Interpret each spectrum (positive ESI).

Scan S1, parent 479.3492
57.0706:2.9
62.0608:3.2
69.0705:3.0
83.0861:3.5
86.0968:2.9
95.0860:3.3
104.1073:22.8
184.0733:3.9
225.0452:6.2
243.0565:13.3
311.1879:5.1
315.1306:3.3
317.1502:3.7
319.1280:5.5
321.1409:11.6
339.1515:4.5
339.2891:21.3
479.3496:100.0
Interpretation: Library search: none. No confident formula. Low-mass fragments fit 104.1073 C5H14NO+, 95.0860 C7H11+, 83.0861 C6H11+, 69.0705 C5H9+, 62.0608 C2H8NO+. Commonly read as 104.1073 (choline), though other structures fit. tR 26.8 min.

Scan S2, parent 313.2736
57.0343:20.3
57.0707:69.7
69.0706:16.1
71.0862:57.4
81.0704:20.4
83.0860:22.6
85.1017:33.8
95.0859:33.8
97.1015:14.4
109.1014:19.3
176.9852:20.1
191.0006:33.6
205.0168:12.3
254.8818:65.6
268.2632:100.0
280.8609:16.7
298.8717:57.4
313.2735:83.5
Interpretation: Composition C19H37O3+; not identified further. Possibly formed in the source. tR 27.1 min.

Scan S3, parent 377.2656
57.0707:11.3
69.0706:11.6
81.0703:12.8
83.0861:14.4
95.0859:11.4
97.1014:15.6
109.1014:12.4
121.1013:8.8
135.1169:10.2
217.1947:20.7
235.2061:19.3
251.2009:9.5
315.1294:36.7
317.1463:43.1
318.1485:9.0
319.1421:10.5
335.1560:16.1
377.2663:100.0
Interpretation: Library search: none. No confident formula. Low-mass fragments fit 109.1014 C8H13+, 97.1014 C7H13+, 83.0861 C6H11+, 81.0703 C6H9+, 69.0706 C5H9+. tR 27.3 min.

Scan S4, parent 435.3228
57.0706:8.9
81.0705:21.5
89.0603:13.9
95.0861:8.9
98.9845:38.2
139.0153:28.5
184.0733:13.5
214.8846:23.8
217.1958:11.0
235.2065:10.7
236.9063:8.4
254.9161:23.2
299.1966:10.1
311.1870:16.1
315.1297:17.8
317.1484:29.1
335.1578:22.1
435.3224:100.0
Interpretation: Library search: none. No confident formula. Low-mass fragments fit 95.0861 C7H11+, 89.0603 C4H9O2+, 81.0705 C6H9+, 57.0706 C4H9+. Commonly read as 89.0603 (polyethylene glycol unit), though other structures fit. tR 27.3 min.

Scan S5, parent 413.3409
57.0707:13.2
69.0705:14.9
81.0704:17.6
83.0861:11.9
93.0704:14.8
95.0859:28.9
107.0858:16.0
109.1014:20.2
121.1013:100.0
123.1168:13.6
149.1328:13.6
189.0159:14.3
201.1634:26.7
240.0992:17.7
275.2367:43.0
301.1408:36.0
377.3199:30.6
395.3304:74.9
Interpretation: Likely formula C28H44O2 ([M+H]+, ion C28H45O2+). (p = 0.85). tR 27.3 min.
Candidates for C28H44O2 [M+H]+, with the chance of each: 25-hydroxyvitamin D2, C=C1CCC(O)CC1=CC=C1CCCC2(C)C1CCC2C(C)C=CC(C)C(C)(C)O, p=0.30; 1alpha-hydroxyvitamin D2, C=C1C(=CC=C2CCCC3(C)C2CCC3C(C)C=CC(C)C(C)C)CC(O)CC1O, p=0.17; CC(O)(CCC1=CCC=C1)C1CCC2C3CCC4CC(O)CCC4(C)C3CCC21C, p=0.15; 24-hydroxyvitamin D2, C=C1CCC(O)CC1=CC=C1CCCC2(C)C1CCC2C(C)C=CC(C)(O)C(C)C, p=0.07; not listed, p=0.31

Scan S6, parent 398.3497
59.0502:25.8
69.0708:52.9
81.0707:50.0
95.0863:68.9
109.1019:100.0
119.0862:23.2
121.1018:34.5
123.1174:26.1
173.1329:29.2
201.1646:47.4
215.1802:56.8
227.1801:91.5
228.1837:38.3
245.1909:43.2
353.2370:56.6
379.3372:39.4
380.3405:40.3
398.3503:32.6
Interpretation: Composition C28H45O+; not identified further. What was isolated is the M+1 isotope of that ion. (p = 0.98). tR 27.4 min.

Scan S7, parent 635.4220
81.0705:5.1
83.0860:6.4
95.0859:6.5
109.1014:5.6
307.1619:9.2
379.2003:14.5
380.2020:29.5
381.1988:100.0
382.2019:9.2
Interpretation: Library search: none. No confident formula. Low-mass fragments fit 109.1014 C8H13+, 95.0859 C7H11+, 83.0860 C6H11+, 81.0705 C6H9+. tR 27.4 min.

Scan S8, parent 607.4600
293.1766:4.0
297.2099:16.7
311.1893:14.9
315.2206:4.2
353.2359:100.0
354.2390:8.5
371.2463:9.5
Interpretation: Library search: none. Formula candidates: C35H64N2O4P+ 0.09. tR 27.4 min.

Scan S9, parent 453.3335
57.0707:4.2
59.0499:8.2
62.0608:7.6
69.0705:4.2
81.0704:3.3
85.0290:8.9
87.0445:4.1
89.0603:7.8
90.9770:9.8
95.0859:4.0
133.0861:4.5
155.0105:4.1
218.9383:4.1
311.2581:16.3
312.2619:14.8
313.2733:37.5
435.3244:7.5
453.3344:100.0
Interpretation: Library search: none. No confident formula. Mass differences fit H2O to 435.3244. Low-mass fragments fit 133.0861 C6H13O3+, 89.0603 C4H9O2+, 85.0290 C4H5O2+, 62.0608 C2H8NO+, 59.0499 C3H7O+. Commonly read as 89.0603 (polyethylene glycol unit), though other structures fit. tR 27.6 min.

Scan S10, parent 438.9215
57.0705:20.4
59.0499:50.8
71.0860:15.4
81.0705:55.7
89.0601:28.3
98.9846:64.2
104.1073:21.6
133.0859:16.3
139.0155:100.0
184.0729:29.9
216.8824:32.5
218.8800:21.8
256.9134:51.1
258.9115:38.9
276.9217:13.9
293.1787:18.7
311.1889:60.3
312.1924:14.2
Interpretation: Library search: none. No confident formula. Low-mass fragments fit 104.1073 C5H14NO+, 89.0601 C4H9O2+, 81.0705 C6H9+, 71.0860 C5H11+, 57.0705 C4H9+. Commonly read as 104.1073 (choline), 89.0601 (polyethylene glycol unit), though other structures fit. tR 27.6 min.

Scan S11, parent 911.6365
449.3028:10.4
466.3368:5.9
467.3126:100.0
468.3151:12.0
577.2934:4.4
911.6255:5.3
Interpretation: Tentative composition C56H88NaO8+. tR 27.7 min.

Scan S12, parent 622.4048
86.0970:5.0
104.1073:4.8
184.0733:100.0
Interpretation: A weak lead: PC 23:1;O, C31H61NO9P, [M]+. A better scan would help confirm this. (p = 0.62). tR 27.8 min.

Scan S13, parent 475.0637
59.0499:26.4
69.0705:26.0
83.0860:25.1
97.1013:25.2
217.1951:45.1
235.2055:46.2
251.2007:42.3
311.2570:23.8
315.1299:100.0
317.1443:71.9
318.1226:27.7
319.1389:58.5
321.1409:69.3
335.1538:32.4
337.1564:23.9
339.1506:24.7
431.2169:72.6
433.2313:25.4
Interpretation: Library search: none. No confident formula. Low-mass fragments fit 97.1013 C7H13+, 83.0860 C6H11+, 69.0705 C5H9+, 59.0499 C3H7O+. tR 27.8 min.

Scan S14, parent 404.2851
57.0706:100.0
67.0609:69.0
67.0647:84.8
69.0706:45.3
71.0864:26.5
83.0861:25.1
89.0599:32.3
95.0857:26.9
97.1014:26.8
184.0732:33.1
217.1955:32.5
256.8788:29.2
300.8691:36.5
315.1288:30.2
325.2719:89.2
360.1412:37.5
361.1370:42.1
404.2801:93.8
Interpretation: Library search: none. No confident formula. Low-mass fragments fit 97.1014 C7H13+, 95.0857 C7H11+, 89.0599 C4H9O2+, 69.0706 C5H9+, 57.0706 C4H9+. Commonly read as 89.0599 (polyethylene glycol unit), though other structures fit. tR 27.9 min.

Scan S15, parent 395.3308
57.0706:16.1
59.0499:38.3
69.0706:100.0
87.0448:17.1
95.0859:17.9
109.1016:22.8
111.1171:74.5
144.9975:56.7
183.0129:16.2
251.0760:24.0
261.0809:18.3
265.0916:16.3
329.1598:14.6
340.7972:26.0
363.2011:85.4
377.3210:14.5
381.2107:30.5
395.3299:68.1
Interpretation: Tentative composition C28H43O+. tR 28.1 min.

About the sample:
Organism: Bathymodiolus azoricus
Mass spectrometer: Q Exactive
Preparation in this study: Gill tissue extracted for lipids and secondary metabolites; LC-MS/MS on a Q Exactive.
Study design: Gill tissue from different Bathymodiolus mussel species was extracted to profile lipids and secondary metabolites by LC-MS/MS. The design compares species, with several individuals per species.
Material: gill tissue
Dataset: Bathymodiolus comp
